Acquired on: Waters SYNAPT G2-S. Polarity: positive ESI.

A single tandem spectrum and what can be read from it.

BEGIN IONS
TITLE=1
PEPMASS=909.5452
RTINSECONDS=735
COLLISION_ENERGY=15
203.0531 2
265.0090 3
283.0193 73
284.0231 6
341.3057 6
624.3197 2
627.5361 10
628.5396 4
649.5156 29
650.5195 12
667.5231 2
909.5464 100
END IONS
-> Tentatively the lipid PI 38:4 (C47H83O13P, [M+Na]+). A better scan would help confirm this.
Peak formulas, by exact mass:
- 909.5464 C47H83NaO13P+ precursor
- 341.3057 C21H41O3+
